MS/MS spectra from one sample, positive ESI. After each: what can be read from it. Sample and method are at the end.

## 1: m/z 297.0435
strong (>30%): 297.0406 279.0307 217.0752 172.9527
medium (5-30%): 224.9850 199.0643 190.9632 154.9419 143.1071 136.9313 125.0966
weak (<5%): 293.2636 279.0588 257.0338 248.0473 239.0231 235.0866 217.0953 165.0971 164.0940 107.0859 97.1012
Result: Fragments with one fitting formula: 107.0859 C8H11+. No formula scored well. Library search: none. Retention time: 0.8 min.

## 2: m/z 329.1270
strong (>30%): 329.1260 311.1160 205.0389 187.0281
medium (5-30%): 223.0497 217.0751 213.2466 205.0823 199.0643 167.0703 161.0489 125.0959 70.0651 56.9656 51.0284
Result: Precursor loses H2O to 311.1160. Fragments with one fitting formula: 125.0959 C8H13O+, 70.0651 C4H8N+. No formula scored well. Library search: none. Retention time: 0.8 min.

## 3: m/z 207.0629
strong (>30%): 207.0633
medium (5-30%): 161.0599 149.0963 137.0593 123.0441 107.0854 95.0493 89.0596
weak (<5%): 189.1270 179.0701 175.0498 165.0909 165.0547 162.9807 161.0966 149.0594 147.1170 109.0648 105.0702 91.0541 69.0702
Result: Composition C9H12NaO4+; not identified further. Another ion of the same compound would help confirm this. Retention time: 0.8 min.

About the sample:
Organism or sample type: Homo sapiens
Mass spectrometer: Q Exactive
Preparation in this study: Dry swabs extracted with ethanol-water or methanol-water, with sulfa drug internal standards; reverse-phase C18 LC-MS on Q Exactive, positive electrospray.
This injection: treatment: bacteriophage therapy with antibiotics; method: C18 reverse phase, positive ESI, Q Exactive; clinical group: Staphylococcus aureus device infection; extract: methanol-water (4:1); material: saliva swab; time: day 7
Data set: Bacteriophage
